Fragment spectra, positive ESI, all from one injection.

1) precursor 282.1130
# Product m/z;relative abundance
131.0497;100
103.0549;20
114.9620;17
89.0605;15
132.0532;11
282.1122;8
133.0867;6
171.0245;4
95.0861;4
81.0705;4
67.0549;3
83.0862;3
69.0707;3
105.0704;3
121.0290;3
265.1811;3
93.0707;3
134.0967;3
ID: Ion formula probably C17H16NO3+. (p = 0.53). Elutes at 704 s.
Peaks: 103.0549 = C8H7+ (C9H9NO3 lost); 131.0497 = C9H7O+ (C8H9NO2 lost); 282.1122 = C17H16NO3+ (precursor)

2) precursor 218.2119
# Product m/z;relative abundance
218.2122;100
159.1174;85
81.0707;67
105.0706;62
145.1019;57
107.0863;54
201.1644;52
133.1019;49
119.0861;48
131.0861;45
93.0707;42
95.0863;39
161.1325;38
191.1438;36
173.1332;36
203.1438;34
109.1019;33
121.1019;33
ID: Ion formula probably C12H28NO2+. This ion alone may not settle the call. Some main peaks are unassigned, so the spectrum may be mixed. Elutes at 704 s.

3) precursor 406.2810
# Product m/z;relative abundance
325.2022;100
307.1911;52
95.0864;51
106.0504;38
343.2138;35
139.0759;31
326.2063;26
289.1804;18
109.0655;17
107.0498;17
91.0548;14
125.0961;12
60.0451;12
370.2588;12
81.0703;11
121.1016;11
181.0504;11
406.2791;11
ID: Low-mass fragments fit 121.1016 C9H13+, 109.0655 C7H9O+, 107.0498 C7H7O+, 106.0504 C3H8NO3+, 95.0864 C7H11+, 91.0548 C7H7+, 81.0703 C6H9+, 60.0451 C2H6NO+. Formula: undetermined. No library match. Elutes at 705 s.

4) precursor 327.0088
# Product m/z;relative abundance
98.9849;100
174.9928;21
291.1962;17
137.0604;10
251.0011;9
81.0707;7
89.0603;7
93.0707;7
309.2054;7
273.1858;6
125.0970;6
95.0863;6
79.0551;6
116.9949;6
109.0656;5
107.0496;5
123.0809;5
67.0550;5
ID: Ion formula probably C9H19Cl3O4P+. Elutes at 705 s.

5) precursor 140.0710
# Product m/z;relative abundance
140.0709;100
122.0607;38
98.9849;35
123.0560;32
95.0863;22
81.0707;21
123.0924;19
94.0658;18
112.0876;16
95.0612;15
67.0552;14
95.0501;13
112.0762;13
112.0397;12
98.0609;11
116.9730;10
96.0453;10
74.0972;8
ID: The ion is C7H10NO2+. May be an in-source fragment. Elutes at 705 s.

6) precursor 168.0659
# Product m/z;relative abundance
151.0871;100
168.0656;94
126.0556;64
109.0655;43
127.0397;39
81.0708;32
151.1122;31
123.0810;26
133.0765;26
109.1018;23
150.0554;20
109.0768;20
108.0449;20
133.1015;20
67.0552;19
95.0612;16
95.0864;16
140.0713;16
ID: The ion is C8H10NO3+. Elutes at 705 s.

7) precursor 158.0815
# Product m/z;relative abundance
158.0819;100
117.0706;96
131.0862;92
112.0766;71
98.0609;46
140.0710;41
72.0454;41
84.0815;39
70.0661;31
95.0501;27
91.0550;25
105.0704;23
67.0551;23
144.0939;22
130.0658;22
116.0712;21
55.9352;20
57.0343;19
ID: Ion C7H12NO3+, likely [M+H]+ of C7H11NO3; structure open. (p = 0.75). Elutes at 705 s.
Peaks: 57.0343 = C3H5O+ (C4H7NO2 lost); 67.0551 = C5H7+ (C2H5NO3 lost); 70.0661 = C4H8N+ (C3H4O3 lost); 72.0454 = C3H6NO+ (C4H6O2 lost); 84.0815 = C5H10N+ (C2H2O3 lost); 95.0501 = C6H7O+ (CH5NO2 lost); 98.0609 = C5H8NO+ (C2H4O2 lost); 112.0766 = C6H10NO+ (CH2O2 lost); 116.0712 = C5H10NO2+ (C2H2O lost); 140.0710 = C7H10NO2+ (H2O lost); 158.0819 = C7H12NO3+ (precursor)

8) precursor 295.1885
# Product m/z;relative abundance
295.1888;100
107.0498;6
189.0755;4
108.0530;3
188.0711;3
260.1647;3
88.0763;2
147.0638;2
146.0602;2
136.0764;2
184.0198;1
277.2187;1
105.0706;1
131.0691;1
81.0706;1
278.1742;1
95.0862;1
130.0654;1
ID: Low-mass fragments fit 130.0654 C9H8N+, 95.0862 C7H11+, 88.0763 C4H10NO+, 81.0706 C6H9+. Formula: undetermined. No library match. Elutes at 706 s.

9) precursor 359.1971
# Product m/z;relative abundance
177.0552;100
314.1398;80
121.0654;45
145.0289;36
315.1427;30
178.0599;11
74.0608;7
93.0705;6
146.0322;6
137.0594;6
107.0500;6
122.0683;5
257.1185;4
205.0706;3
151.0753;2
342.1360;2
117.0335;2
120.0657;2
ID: Ion C20H27N2O4+, likely [M+NH4]+ of C20H23NO4; structure open. This scan alone may not settle the call. (p = 0.79). Elutes at 707 s.
Peaks: 74.0608 = C3H8NO+; 93.0705 = C7H9+; 107.0500 = C7H7O+; 121.0654 = C8H9O+; 145.0289 = C9H5O2+; 177.0552 = C10H9O3+ (C10H18N2O lost); 314.1398 = C18H20NO4+ (C2H7N lost)

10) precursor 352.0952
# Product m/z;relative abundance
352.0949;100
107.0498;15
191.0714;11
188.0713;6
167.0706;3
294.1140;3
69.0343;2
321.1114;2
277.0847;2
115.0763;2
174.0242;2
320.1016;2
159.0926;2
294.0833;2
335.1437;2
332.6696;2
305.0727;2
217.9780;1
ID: Ion formula probably C18H19KNO4+. This ion alone may not settle the call. (p = 0.73). Elutes at 707 s.
Peaks: 69.0343 = C4H5O+; 107.0498 = C7H7O+; 115.0763 = C6H11O2+; 167.0706 = C9H11O3+ (C9H8KNO lost); 188.0713 = C11H10NO2+ (C7H9KO2 lost); 191.0714 = C11H11O3+ (C7H8KNO lost); 294.1140 = C18H16NO3+ (H3KO lost); 352.0949 = C18H19KNO4+ (precursor)

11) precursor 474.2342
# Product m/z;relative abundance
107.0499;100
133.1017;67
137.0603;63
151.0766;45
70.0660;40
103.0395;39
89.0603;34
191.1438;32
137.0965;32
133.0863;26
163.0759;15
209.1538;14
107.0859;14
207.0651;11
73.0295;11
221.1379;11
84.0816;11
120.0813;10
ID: Tentative formulas, best first: C22H36NO10+ (score 0.81, explains 77%). Under C22H36NO10+: main product ions: 209.1538 C13H21O2+, 191.1438 C13H19O+, 163.0759 C10H11O2+, 151.0766 C9H11O2+, 137.0965 C9H13O+, 137.0603 C8H9O2+, 133.1017 C10H13+, 133.0863 C6H13O3+, 107.0859 C8H11+, 107.0499 C7H7O+, 103.0395 C4H7O3+, 89.0603 C4H9O2+, 73.0295 C3H5O2+. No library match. Elutes at 708 s.

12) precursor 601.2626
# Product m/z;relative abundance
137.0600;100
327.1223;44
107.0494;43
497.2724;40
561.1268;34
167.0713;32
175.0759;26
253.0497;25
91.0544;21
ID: Ion formula probably C30H42NaO11+. This scan alone may not settle the call. (p = 0.72). Elutes at 708 s.
Peaks: 91.0544 = C7H7+; 107.0494 = C7H7O+; 137.0600 = C8H9O2+; 167.0713 = C9H11O3+; 175.0759 = C11H11O2+; 327.1223 = C17H20NaO5+

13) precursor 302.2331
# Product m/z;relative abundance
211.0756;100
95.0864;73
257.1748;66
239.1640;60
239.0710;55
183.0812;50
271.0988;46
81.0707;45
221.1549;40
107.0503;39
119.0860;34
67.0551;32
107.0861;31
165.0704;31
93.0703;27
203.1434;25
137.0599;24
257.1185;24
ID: Ion formula probably C16H32NO4+. (p = 0.59). Elutes at 709 s.
Peaks: 67.0551 = C5H7+; 81.0707 = C6H9+; 93.0703 = C7H9+; 95.0864 = C7H11+; 107.0503 = C7H7O+ (C9H25NO3 lost); 107.0861 = C8H11+ (C8H21NO4 lost); 119.0860 = C9H11+ (C7H21NO4 lost); 137.0599 = C8H9O2+ (C8H23NO2 lost); 203.1434 = C14H19O+ (C2H13NO3 lost); 221.1549 = C14H21O2+ (C2H11NO2 lost)

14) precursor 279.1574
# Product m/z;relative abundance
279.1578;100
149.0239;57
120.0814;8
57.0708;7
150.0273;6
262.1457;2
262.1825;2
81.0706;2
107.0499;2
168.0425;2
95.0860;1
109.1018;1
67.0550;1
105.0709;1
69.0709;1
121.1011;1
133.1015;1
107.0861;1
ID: Low-mass fragments fit 120.0814 C8H10N+. Tentative formulas, best first: C14H24NaO4+ (score 0.14, explains 56%). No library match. Elutes at 709 s.

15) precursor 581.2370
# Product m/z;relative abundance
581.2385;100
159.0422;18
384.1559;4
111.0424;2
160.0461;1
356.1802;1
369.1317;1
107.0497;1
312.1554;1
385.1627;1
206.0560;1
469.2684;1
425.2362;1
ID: Tentatively COc1cc(CC(CO)C(CO)Cc2ccc(OC(CO)C(O)c3ccc(O)c(OC)c3)c(OC)c2)ccc1O (C30H38O10, [M+Na]+). Class: Dibenzylbutane lignans. (p = 0.51). Elutes at 710 s.
Ranked candidates for C30H38O10 [M+Na]+: COc1cc(CC(CO)C(CO)Cc2ccc(OC(CO)C(O)c3ccc(O)c(OC)c3)c(OC)c2)ccc1O: 0.51; something else: 0.49
Peaks: 111.0424 = C4H8NaO2+; 159.0422 = C8H8NaO2+; 384.1559 = C20H25NaO6+•; 581.2385 = C30H38NaO10+ (precursor)

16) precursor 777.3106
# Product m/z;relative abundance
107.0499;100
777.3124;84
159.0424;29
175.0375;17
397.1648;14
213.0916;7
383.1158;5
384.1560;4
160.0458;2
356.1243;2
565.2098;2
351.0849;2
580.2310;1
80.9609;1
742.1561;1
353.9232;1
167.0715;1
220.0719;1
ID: Ion formula probably C40H50NaO14+. (p = 0.59). Elutes at 710 s.
Ranked candidates for C40H50O14 [M+Na]+: COc1cc(C(O)C(CO)Oc2ccc(CC(CO)C(CO)Cc3ccc(OC(CO)C(O)c4ccc(O)c(OC)c4)c(OC)c3)cc2OC)ccc1O: 0.06; COc1cc(CC(CO)C(CO)Cc2ccc(OC(CO)C(O)c3ccc(OC(CO)C(O)c4ccc(O)c(OC)c4)c(OC)c3)c(OC)c2)ccc1O (in silico): 0.05; COc1cc(CC(O)(CO)C(CO)Cc2ccc(O)c(OCOc3ccc(CC(CO)C(O)(CO)Cc4ccc(O)c(OC)c4)cc3OC)c2)ccc1O: 0.04; something else: 0.85
Peaks: 107.0499 = C7H7O+; 159.0424 = C8H8NaO2+; 175.0375 = C8H8NaO3+; 213.0916 = C14H13O2+; 383.1158 = C21H19O7+; 397.1648 = C21H26NaO6+; 777.3124 = C40H50NaO14+ (precursor)

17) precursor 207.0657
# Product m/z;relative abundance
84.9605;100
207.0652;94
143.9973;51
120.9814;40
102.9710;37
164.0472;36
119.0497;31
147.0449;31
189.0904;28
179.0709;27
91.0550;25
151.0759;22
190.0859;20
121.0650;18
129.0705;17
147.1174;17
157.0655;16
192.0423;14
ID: The ion is C11H11O4+. Elutes at 710 s.

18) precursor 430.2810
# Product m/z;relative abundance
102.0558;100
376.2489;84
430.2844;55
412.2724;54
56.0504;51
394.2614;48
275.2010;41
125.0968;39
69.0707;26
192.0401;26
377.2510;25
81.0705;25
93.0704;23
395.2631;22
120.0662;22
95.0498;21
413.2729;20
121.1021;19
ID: Ion C22H40NO7+, likely [M+H]+ of C22H39NO7; structure open. (p = 0.71). Elutes at 711 s.
Peaks: 56.0504 = C3H6N+; 69.0707 = C5H9+; 81.0705 = C6H9+; 93.0704 = C7H9+; 95.0498 = C6H7O+; 102.0558 = C4H8NO2+; 120.0662 = C4H10NO3+; 121.1021 = C9H13+; 125.0968 = C8H13O+; 394.2614 = C22H36NO5+ (2 H2O lost); 412.2724 = C22H38NO6+ (H2O lost); 430.2844 = C22H40NO7+ (precursor)

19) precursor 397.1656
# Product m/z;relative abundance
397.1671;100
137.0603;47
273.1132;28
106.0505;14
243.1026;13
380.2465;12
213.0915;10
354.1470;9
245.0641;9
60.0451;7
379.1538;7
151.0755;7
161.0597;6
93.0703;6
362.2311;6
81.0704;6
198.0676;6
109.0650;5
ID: Low-mass fragments fit 137.0603 C8H9O2+, 109.0650 C7H9O+, 106.0505 C3H8NO3+, 93.0703 C7H9+, 81.0704 C6H9+, 60.0451 C2H6NO+. Formula: undetermined. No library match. Elutes at 711 s.

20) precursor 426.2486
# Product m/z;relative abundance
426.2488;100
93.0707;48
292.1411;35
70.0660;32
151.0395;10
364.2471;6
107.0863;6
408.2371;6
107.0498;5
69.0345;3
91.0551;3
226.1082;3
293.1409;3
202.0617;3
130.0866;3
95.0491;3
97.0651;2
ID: Low-mass fragments fit 151.0395 C8H7O3+, 130.0866 C6H12NO2+, 107.0863 C8H11+, 107.0498 C7H7O+, 93.0707 C7H9+, 91.0551 C7H7+. Formula: undetermined. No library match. Elutes at 711 s.

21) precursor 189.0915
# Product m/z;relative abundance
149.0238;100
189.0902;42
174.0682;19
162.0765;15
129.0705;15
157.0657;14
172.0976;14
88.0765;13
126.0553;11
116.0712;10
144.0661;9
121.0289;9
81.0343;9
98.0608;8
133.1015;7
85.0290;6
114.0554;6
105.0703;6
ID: Ion formula probably C12H13O2+. Some main peaks are unassigned, so the spectrum may be mixed. Elutes at 711 s.

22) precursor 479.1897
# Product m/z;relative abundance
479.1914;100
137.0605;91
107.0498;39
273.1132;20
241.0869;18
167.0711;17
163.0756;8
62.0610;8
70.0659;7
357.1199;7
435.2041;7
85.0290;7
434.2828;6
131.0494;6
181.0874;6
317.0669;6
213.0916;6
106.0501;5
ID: Ion C22H32NaO10+, likely [M+Na]+ of C22H32O10; structure open. This ion alone may not settle the call. (p = 0.78). Elutes at 711 s.
Peaks: 85.0290 = C4H5O2+; 107.0498 = C7H7O+; 131.0494 = C9H7O+; 137.0605 = C8H9O2+; 163.0756 = C10H11O2+; 167.0711 = C9H11O3+; 181.0874 = C10H13O3+; 213.0916 = C14H13O2+; 241.0869 = C15H13O3+; 273.1132 = C16H17O4+; 357.1199 = C16H21O9+ (C6H11NaO lost); 479.1914 = C22H32NaO10+ (precursor)

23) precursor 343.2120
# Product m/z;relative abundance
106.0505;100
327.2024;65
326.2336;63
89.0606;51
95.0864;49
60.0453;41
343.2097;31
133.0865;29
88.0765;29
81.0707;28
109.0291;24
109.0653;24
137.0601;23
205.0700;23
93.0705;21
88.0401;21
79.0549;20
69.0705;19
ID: The ion is C18H31O6+. This scan alone may not settle the call. Elutes at 711 s.

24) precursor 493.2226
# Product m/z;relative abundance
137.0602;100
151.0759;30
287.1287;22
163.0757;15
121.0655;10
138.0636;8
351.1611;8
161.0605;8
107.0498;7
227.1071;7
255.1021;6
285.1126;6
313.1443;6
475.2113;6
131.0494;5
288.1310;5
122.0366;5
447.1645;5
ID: Ion formula probably C29H33O7+. (p = 0.81). Elutes at 712 s.
Peaks: 107.0498 = C7H7O+; 121.0655 = C8H9O+; 131.0494 = C9H7O+; 137.0602 = C8H9O2+; 151.0759 = C9H11O2+; 161.0605 = C10H9O2+; 163.0757 = C10H11O2+; 227.1071 = C15H15O2+; 255.1021 = C16H15O3+; 287.1287 = C17H19O4+; 313.1443 = C19H21O4+ (C10H12O3 lost); 351.1611 = C22H23O4+ (C7H10O3 lost)

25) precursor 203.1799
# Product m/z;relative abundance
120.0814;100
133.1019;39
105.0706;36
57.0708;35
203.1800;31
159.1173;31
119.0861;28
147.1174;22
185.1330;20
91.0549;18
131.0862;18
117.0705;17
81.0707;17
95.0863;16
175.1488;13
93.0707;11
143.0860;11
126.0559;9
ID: Neutral losses: C2H4 to 175.1488, C4H8 to 147.1174. Low-mass fragments fit 159.1173 C12H15+, 147.1174 C11H15+, 133.1019 C10H13+, 131.0862 C10H11+, 119.0861 C9H11+, 117.0705 C9H9+, 105.0706 C8H9+, 95.0863 C7H11+, 93.0707 C7H9+, 91.0549 C7H7+, 81.0707 C6H9+. Formula: undetermined. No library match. Elutes at 712 s.

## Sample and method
Organism or sample type: Cyrtopodium glutiniferum
Acquired on: Q Exactive Plus
Preparation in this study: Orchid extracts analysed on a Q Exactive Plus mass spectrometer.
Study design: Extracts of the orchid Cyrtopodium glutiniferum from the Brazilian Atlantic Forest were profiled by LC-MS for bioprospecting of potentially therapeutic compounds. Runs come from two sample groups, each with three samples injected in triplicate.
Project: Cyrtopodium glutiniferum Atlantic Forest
